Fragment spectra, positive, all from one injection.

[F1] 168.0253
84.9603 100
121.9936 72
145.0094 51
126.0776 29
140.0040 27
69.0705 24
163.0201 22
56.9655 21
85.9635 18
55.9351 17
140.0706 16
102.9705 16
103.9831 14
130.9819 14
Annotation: No confident match or formula. Eluted at 222 s.

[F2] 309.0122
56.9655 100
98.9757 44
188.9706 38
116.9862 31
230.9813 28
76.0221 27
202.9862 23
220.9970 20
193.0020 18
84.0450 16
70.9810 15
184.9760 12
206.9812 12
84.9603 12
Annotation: Reads as inorganic or metal-containing ion. Eluted at 226 s.

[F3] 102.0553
56.9655 100
85.0290 97 C4H5O2+
79.0185 40
60.0451 35 C2H6NO+
102.0553 24 C4H8NO2+ precursor
84.0450 24 C4H6NO+
57.0342 17 C3H5O+
56.0502 11 C3H6N+
70.0132 10
74.0607 9 C3H8NO+
57.0706 7
84.0813 6
88.0237 5
59.0611 4
Annotation: Ion formula probably C4H8NO2+. Eluted at 216 s.
Structure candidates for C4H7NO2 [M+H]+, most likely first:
- Homoserine lactone, NC1CCOC1=O (0.07)
- Acetoacetamide, CC(=O)CC(N)=O (0.04)
- none of these (0.89)

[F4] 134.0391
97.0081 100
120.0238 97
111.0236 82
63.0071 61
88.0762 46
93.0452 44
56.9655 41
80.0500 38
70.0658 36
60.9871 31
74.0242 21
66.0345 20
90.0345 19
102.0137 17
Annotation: Losses from the precursor: CH4O to 102.0137. Fragments with one fitting formula: 70.0658 C4H8N+. Possible markers: 70.0658 (proline immonium). Eluted at 228 s.

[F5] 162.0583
84.9602 100
81.0011 56 CH5O2S+
62.9906 28 CH3OS+
55.0549 18 C4H7+
102.9706 16
82.0657 16 C5H8N+
162.0584 15 C6H12NO2S+ precursor
84.0449 14 C4H6NO+
143.9968 7
56.9654 6
100.0761 6 C5H10NO+
97.0080 6
116.0709 5 C5H10NO2+
56.0501 4 C3H6N+
Annotation: Ion formula probably C6H12NO2S+. Eluted at 225 s.
Structure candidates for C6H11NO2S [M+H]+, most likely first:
- 5-methylsulfonylpentanenitrile, CS(=O)(=O)CCCCC#N (0.15)
- 3-methyl-3-methylsulfonylbutanenitrile, CC(C)(CC#N)S(C)(=O)=O (0.04)
- 3-methylsulfonylpentanenitrile, CCC(CC#N)S(C)(=O)=O (0.04)
- none of these (0.77)

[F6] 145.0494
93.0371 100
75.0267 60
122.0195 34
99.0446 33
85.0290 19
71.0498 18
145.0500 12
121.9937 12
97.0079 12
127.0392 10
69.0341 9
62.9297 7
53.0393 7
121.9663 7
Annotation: Composition C6H9O4+; not identified further. Some main peaks are unassigned, so the spectrum may be mixed. Eluted at 216 s.

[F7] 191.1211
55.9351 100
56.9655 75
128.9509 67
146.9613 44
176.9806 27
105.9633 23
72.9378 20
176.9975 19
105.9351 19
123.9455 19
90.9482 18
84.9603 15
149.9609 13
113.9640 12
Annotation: Unknown. Eluted at 227 s.

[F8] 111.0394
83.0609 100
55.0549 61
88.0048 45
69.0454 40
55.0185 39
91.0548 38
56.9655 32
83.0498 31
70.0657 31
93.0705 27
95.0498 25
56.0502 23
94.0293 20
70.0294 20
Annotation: No annotation. Eluted at 219 s.

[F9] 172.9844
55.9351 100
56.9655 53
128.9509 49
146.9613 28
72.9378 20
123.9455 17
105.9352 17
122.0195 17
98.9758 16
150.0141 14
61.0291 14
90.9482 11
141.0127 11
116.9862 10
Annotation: Reads as inorganic or metal-containing ion. Eluted at 226 s.

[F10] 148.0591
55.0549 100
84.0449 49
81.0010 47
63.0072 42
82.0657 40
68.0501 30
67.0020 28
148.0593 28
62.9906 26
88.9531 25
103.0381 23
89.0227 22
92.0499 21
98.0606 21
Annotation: Losses from the precursor: CH3NO to 103.0381. Fragments with one fitting formula: 98.0606 C5H8NO+, 84.0449 C4H6NO+, 68.0501 C4H6N+. Possible markers: 84.0449 (glutamate or glutamine fragment). Eluted at 225 s.

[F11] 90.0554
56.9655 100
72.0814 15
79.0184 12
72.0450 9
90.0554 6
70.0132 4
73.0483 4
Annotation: Ion formula probably C3H8NO2+. Some main peaks are unassigned, so the spectrum may be mixed. Eluted at 225 s.

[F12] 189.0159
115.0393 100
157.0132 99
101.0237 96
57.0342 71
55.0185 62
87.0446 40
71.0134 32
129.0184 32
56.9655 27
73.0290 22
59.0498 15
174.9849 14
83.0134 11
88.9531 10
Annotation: Fragments with one fitting formula: 101.0237 C4H5O3+, 83.0134 C4H3O2+, 71.0134 C3H3O2+, 55.0185 C3H3O+. Eluted at 225 s.

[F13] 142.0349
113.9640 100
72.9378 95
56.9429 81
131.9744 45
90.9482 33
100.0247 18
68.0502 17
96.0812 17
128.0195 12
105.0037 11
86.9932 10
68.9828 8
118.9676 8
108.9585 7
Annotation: Losses from the precursor: C2H2O to 100.0247. Eluted at 220 s.

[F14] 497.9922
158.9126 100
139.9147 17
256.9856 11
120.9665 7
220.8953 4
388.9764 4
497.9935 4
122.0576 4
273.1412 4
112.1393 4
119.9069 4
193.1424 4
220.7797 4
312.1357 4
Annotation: Reads as inorganic or metal-containing ion. Eluted at 219 s.

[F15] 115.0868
67.0297 100 C3H3N2+
69.0705 50
87.0446 29
59.0498 26 C3H7O+
72.0450 18 C3H6NO+
69.0341 17
73.0402 15 C2H5N2O+
55.0185 14 C3H3O+
55.9351 13
72.0813 9 C4H10N+
97.0845 8
88.0398 7
73.0654 7 C4H9O+
80.0583 7
Annotation: Ion C5H11N2O+, likely [M+H]+ of C5H10N2O; structure open. Eluted at 218 s.

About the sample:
Organism or sample type: Arabidopsis thaliana
Instrument: Q Exactive
Study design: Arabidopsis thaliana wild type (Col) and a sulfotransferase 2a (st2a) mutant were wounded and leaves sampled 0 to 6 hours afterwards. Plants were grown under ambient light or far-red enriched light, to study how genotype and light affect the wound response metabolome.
Treatment: wounding
Setting: ambient light
Method: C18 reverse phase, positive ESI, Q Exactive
Time: 1 h after wounding
Extract: methanol-water (1:1)
Genotype: sulfotransferase 2a mutant
Material: leaves
Title: Athaliana WT mutant 0-6h positive mode
